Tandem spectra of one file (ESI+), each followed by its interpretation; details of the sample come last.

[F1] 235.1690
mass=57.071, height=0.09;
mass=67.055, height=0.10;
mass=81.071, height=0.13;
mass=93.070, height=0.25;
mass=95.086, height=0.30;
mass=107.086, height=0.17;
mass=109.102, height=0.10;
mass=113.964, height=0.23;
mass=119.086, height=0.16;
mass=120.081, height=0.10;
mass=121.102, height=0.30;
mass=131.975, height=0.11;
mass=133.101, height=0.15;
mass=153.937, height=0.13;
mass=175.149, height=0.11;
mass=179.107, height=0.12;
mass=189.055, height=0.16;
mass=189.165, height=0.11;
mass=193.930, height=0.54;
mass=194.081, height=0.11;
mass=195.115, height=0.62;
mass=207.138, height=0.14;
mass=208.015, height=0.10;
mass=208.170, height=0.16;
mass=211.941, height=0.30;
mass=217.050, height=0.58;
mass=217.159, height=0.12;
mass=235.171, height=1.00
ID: Neutral losses: H2O to 217.159, C2H4 to 207.138, CH2O2 to 189.165, C4H8 to 179.107. Low-mass fragments fit 133.101 C10H13+, 121.102 C9H13+, 119.086 C9H11+, 109.102 C8H13+, 107.086 C8H11+, 95.086 C7H11+, 93.070 C7H9+, 81.071 C6H9+, 67.055 C5H7+, 57.071 C4H9+. Eluted at 12.9 min.

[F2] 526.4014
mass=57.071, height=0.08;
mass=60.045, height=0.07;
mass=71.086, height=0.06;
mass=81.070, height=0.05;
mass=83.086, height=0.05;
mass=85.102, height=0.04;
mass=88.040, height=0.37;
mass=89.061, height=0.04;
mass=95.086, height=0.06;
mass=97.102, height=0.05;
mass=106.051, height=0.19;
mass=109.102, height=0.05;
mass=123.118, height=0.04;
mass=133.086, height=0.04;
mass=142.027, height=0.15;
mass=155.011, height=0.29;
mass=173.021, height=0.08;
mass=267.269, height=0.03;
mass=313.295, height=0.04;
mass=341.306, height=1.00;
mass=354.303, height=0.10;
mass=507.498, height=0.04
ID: Ranked ion formulas (unconfirmed): C30H57NO4P+ 0.23. Low-mass fragments fit 106.051 C3H8NO3+, 95.086 C7H11+, 88.040 C3H6NO2+, 83.086 C6H11+, 81.070 C6H9+, 71.086 C5H11+. Eluted at 13.0 min.

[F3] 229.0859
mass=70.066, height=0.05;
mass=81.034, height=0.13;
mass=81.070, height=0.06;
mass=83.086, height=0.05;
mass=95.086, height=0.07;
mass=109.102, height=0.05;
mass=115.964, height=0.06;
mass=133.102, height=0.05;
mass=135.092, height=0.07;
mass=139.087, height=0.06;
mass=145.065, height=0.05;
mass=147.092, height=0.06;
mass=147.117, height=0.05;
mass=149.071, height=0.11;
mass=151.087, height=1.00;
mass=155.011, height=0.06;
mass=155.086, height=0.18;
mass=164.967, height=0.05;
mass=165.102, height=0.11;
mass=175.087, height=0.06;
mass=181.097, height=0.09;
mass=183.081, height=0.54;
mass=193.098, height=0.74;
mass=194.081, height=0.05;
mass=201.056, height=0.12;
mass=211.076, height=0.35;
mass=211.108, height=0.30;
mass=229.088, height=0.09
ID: Tentative composition C14H13O3+. Eluted at 13.0 min.

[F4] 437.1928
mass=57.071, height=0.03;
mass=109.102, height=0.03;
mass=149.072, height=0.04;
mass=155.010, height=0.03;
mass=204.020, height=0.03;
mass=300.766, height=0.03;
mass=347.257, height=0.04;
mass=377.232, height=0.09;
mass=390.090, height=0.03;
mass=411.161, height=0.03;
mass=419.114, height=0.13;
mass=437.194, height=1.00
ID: Tentative composition C24H30NaO6+. This ion alone may not settle the call. Eluted at 12.9 min.

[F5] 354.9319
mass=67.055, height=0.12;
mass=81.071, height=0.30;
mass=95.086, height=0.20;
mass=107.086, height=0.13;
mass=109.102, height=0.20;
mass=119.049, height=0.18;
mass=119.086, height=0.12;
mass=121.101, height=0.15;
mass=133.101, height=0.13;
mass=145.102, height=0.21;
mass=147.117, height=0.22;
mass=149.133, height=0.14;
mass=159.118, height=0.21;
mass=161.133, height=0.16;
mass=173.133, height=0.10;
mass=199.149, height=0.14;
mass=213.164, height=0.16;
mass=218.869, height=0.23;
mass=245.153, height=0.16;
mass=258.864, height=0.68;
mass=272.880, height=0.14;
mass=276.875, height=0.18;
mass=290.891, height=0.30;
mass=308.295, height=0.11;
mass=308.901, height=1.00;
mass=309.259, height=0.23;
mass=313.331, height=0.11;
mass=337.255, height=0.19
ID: Low-mass fragments fit 149.133 C11H17+, 147.117 C11H15+, 145.102 C11H13+, 133.101 C10H13+, 119.086 C9H11+, 109.102 C8H13+, 107.086 C8H11+, 95.086 C7H11+, 67.055 C5H7+. Eluted at 13.0 min.

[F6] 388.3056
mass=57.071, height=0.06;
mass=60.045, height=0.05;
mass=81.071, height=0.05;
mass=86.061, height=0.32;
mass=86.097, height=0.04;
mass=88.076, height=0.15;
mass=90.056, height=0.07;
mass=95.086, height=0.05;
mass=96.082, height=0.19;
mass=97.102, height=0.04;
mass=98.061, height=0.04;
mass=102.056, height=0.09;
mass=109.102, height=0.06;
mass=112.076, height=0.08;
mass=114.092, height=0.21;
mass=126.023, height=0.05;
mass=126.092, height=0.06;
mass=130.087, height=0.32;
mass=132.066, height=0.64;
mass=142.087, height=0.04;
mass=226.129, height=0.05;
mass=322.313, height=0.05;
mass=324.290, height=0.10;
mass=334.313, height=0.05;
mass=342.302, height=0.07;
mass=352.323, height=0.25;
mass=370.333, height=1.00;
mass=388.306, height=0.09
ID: Low-mass fragments fit 132.066 C5H10NO3+, 130.087 C6H12NO2+, 126.092 C7H12NO+, 114.092 C6H12NO+, 112.076 C6H10NO+, 109.102 C8H13+, 102.056 C4H8NO2+, 96.082 C6H10N+, 95.086 C7H11+, 90.056 C3H8NO2+, 88.076 C4H10NO+, 86.061 C4H8NO+, 81.071 C6H9+. Eluted at 13.0 min.

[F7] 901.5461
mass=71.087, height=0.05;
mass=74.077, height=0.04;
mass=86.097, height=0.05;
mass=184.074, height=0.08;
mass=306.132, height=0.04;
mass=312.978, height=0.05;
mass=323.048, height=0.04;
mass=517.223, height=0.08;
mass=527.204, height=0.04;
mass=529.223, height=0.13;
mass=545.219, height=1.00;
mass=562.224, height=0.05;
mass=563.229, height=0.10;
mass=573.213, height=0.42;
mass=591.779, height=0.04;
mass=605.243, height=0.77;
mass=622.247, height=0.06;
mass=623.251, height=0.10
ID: Likely formula C55H72N4O7 ([M+H]+, ion C55H73N4O7+). Eluted at 12.9 min.
Peaks: 623.251 C35H35N4O7+ | 562.224 C35H32NO6+ | 545.219 C33H29N4O4+ | 306.132 C11H20N3O7+ | 86.097 C5H12N+ | 71.087 C5H11+
Chance of each structure for C55H72N4O7 [M+H]+: C=Cc1c(C)c2cc3nc(c4c5[nH]c(cc6nc(cc1[nH]2)C(C=O)=C6CC)c(C)c5C(=O)C4(O)C(=O)OC)C(CCC(=O)OCC=C(C)CCCC(C)CCCC(C)CCCC(C)C)C3C 30% | C=Cc1c(C)c2cc3nc(c4c5[nH]c(cc6nc(cc1[nH]2)C(C=O)=C6CC)c(C)c5C(=O)C4C(=O)OC)C(CCC(=O)OCC=C(C)CCCC(C)CCCC(C)CCCC(C)C)C3(C)O (in silico) 3% | something else 67%

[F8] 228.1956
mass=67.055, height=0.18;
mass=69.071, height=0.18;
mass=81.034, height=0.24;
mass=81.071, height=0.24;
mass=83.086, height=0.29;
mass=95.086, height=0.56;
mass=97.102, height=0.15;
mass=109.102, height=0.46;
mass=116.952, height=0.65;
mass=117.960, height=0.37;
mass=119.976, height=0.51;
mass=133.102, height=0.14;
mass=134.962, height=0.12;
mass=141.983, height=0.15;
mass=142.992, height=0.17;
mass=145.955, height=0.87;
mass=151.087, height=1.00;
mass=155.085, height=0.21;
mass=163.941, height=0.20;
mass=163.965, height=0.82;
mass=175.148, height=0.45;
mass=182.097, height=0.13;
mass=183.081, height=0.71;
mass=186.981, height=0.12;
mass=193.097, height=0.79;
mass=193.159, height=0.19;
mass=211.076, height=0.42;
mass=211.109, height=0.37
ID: Tentative composition C13H26NO2+. Much of the strong signal is not assigned to this ion. Eluted at 12.9 min.

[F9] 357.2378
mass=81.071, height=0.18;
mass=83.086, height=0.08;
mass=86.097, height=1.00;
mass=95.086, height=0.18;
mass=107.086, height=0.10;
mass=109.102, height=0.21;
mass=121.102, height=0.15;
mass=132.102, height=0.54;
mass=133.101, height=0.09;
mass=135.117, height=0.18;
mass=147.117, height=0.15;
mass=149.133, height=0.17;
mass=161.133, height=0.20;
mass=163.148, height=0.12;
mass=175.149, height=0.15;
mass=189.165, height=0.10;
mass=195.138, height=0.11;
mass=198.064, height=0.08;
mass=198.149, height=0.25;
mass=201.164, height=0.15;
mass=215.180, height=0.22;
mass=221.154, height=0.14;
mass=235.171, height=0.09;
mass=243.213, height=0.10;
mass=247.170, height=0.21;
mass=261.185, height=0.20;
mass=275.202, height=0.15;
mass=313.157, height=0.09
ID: Ranked ion formulas (unconfirmed): C18H33N2O5+ 0.67. If right, neutral C18H32N2O5, [M+H]+. Under C18H33N2O5+: assigned ions: 261.185 C17H25O2+, 247.170 C16H23O2+, 235.171 C15H23O2+, 221.154 C14H21O2+, 215.180 C16H23+, 201.164 C15H21+, 198.149 C11H20NO2+, 195.138 C12H19O2+, 189.165 C14H21+, 175.149 C13H19+, 163.148 C12H19+, 161.133 C12H17+, 149.133 C11H17+, 147.117 C11H15+, 135.117 C10H15+, 133.101 C10H13+, 132.102 C6H14NO2+, 121.102 C9H13+, 109.102 C8H13+, 107.086 C8H11+, 95.086 C7H11+, 86.097 C5H12N+, 83.086 C6H11+, 81.071 C6H9+. Eluted at 12.9 min.

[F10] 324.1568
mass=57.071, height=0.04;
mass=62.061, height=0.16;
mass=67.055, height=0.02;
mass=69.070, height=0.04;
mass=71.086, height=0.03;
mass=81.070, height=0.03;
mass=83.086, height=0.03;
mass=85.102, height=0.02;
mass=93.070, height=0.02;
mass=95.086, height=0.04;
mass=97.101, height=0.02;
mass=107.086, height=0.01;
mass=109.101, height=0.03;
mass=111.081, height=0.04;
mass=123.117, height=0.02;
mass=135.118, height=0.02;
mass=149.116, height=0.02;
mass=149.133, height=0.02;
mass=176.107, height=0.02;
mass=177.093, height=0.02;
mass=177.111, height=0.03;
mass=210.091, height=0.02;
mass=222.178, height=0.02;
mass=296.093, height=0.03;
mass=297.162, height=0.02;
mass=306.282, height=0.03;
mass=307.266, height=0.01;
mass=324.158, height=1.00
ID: Ranked ion formulas (unconfirmed): C13H27NO6P+ 0.08. Low-mass fragments fit 149.133 C11H17+, 135.118 C10H15+, 123.117 C9H15+, 111.081 C7H11O+, 109.101 C8H13+, 107.086 C8H11+, 97.101 C7H13+, 95.086 C7H11+, 93.070 C7H9+, 85.102 C6H13+, 83.086 C6H11+, 81.070 C6H9+, 71.086 C5H11+, 69.070 C5H9+, 67.055 C5H7+, 62.061 C2H8NO+, 57.071 C4H9+. Eluted at 12.9 min.

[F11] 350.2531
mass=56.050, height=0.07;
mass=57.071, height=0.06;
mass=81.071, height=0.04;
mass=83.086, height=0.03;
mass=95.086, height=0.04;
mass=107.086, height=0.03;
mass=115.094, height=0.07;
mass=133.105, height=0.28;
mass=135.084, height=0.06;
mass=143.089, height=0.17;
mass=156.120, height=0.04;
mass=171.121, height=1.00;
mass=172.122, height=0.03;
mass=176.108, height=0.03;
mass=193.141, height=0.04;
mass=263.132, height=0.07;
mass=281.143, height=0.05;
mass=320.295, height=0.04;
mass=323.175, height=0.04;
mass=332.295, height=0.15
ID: Low-mass fragments fit 57.071 C4H9+, 56.050 C3H6N+. Eluted at 12.9 min.

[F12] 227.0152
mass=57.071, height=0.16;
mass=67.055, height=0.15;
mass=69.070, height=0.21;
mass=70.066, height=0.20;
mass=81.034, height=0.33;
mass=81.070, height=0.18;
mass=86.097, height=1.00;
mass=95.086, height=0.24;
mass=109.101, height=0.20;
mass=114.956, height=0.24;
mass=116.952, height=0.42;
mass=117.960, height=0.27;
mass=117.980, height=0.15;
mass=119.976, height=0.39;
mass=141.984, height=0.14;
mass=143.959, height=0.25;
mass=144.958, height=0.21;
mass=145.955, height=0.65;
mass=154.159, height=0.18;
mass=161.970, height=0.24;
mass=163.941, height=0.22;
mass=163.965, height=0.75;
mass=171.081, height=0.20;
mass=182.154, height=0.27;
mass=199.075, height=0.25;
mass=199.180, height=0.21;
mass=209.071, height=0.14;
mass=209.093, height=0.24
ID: Unknown. Eluted at 12.9 min.

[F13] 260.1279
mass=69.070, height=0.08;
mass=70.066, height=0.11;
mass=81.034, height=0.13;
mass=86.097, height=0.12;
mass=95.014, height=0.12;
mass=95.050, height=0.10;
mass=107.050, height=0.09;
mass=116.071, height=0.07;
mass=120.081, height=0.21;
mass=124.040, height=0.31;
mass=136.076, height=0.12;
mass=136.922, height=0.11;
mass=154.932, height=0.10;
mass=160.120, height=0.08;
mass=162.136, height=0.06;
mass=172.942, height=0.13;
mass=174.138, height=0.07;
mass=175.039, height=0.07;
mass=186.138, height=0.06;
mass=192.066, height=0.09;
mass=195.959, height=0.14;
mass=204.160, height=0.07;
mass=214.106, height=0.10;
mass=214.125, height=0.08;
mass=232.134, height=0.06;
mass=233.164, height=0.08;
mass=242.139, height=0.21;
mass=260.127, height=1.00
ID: Neutral losses: CO to 232.134, C5H8 to 192.066. Low-mass fragments fit 136.076 C8H10NO+, 124.040 C6H6NO2+, 120.081 C8H10N+, 116.071 C5H10NO2+, 107.050 C7H7O+, 95.050 C6H7O+, 95.014 C5H3O2+, 86.097 C5H12N+, 81.034 C5H5O+, 70.066 C4H8N+, 69.070 C5H9+. Eluted at 12.9 min.

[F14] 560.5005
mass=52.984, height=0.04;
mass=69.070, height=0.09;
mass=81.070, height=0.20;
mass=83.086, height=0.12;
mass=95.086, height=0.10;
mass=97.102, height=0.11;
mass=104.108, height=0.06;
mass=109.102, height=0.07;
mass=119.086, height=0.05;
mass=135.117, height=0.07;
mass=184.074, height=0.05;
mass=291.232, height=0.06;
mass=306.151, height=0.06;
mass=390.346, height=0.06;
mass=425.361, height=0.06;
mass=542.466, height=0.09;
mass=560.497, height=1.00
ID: Low-mass fragments fit 119.086 C9H11+, 109.102 C8H13+, 97.102 C7H13+, 95.086 C7H11+, 83.086 C6H11+, 81.070 C6H9+, 69.070 C5H9+. Eluted at 12.9 min.

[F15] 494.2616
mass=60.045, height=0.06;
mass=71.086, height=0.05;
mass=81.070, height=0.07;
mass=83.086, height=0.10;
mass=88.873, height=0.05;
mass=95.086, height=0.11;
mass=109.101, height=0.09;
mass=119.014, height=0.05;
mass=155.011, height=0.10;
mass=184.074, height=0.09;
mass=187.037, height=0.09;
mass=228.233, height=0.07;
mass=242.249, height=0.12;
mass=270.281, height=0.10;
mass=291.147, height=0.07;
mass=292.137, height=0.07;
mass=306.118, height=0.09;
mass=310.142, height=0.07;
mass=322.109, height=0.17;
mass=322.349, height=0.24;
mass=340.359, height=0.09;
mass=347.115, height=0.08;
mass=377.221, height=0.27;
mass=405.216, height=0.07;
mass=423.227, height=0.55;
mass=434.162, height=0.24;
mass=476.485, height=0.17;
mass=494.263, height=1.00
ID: Low-mass fragments fit 109.101 C8H13+, 95.086 C7H11+, 83.086 C6H11+, 81.070 C6H9+, 71.086 C5H11+, 60.045 C2H6NO+. Eluted at 12.9 min.

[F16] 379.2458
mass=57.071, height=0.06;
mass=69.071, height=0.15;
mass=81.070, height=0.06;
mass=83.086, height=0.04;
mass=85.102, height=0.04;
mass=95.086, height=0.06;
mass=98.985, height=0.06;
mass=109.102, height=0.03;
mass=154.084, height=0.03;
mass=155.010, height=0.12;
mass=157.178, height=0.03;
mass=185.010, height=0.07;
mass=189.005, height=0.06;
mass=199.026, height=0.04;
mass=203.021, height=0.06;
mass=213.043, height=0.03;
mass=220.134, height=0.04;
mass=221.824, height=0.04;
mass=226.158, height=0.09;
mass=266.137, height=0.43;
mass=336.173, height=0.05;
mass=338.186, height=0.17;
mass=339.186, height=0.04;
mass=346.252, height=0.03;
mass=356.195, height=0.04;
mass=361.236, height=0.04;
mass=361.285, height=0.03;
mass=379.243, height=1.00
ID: Low-mass fragments fit 109.102 C8H13+, 95.086 C7H11+, 85.102 C6H13+, 83.086 C6H11+, 81.070 C6H9+, 69.071 C5H9+. Eluted at 12.9 min.

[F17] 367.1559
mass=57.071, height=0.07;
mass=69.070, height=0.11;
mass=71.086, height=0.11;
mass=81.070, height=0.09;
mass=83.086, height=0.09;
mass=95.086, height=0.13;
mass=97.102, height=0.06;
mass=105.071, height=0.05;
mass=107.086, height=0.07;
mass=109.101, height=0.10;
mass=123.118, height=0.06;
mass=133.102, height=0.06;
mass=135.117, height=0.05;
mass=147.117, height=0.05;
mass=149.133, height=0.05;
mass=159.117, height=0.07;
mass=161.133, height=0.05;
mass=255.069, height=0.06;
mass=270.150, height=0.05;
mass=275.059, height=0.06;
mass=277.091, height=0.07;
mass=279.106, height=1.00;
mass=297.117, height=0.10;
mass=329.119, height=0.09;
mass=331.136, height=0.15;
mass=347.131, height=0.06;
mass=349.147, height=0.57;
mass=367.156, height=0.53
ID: Ranked ion formulas (unconfirmed): C20H20FN4O2+ 0.66. If right, neutral C20H19FN4O2, [M+H]+. Under C20H20FN4O2+: assigned ions: 349.147 C20H18FN4O+, 331.136 C20H16FN4+, 279.106 C16H12FN4+, 255.069 C13H8FN4O+, 161.133 C12H17+, 159.117 C12H15+, 147.117 C11H15+, 135.117 C10H15+, 133.102 C10H13+, 123.118 C9H15+, 109.101 C8H13+, 97.102 C7H13+, 95.086 C7H11+, 83.086 C6H11+, 81.070 C6H9+, 71.086 C5H11+, 69.070 C5H9+, 57.071 C4H9+. Neutral losses: H2O to 349.147, 2 H2O to 331.136. Eluted at 12.9 min.

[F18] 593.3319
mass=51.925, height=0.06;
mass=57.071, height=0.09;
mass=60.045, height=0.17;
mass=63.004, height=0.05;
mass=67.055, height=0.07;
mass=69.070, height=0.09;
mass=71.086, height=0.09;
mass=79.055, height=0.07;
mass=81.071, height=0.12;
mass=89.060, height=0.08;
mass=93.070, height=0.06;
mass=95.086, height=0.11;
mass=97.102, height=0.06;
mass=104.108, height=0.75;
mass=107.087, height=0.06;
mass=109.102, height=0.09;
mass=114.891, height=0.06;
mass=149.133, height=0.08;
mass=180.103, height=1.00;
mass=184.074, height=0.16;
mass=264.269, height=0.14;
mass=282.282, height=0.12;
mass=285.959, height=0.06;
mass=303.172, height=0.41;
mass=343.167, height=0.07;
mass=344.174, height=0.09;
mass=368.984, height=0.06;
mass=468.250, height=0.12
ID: Tentatively Urobilinogen, CCC1=C(C)C(Cc2[nH]c(Cc3[nH]c(CC4NC(=O)C(C)=C4CC)c(C)c3CCC(=O)O)c(CCC(=O)O)c2C)NC1=O (C33H44N4O6, [M+H]+). Likely class: Tetrapyrroles and derivatives. Eluted at 12.9 min.
Peaks: 468.250 C26H34N3O5+ | 343.167 C19H23N2O4+ | 303.172 C17H23N2O3+ | 264.269 C18H34N+ | 184.074 C9H12O4+• | 180.103 C10H14NO2+ | 149.133 C11H17+ | 109.102 C8H13+ | 107.087 C8H11+ | 104.108 C5H14NO+ | 97.102 C7H13+ | 95.086 C7H11+ | 93.070 C7H9+ | 81.071 C6H9+ | 79.055 C6H7+ | 71.086 C5H11+ | 69.070 C5H9+ | 67.055 C5H7+ | 60.045 C2H6NO+ | 57.071 C4H9+
Chance of each structure for C33H44N4O6 [M+H]+: Urobilinogen, CCC1=C(C)C(Cc2[nH]c(Cc3[nH]c(CC4NC(=O)C(C)=C4CC)c(C)c3CCC(=O)O)c(CCC(=O)O)c2C)NC1=O 53% | CCC1=C(C)C(Cc2[nH]c(Cc3[nH]c(CC4NC(=O)C(CC)=C4C)c(C)c3CCC(=O)O)c(CCC(=O)O)c2C)NC1=O 6% | something else 41%

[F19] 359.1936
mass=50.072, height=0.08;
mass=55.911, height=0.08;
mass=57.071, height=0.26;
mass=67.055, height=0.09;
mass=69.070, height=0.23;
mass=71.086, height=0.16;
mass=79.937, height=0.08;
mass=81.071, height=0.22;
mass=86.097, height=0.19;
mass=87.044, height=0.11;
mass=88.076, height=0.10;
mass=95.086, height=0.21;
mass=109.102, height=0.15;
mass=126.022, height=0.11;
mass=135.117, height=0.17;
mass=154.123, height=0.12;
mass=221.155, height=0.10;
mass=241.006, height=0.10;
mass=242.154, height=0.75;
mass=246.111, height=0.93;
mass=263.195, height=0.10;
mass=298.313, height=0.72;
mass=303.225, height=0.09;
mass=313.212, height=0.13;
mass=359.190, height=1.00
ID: Low-mass fragments fit 109.102 C8H13+, 95.086 C7H11+, 88.076 C4H10NO+, 87.044 C4H7O2+, 86.097 C5H12N+, 81.071 C6H9+, 71.086 C5H11+, 69.070 C5H9+, 67.055 C5H7+, 57.071 C4H9+. Eluted at 13.0 min.

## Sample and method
Source given for the study: cereal vinegar sediment (food)
Acquired on: Q Exactive HF-X
Preparation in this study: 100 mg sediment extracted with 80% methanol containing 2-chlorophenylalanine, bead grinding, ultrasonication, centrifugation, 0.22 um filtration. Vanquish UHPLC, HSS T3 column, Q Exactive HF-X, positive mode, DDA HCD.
Material: cereal vinegar sediment
Method: positive mode, HSS T3, Q Exactive HF-X
Extract: 80% methanol
Title: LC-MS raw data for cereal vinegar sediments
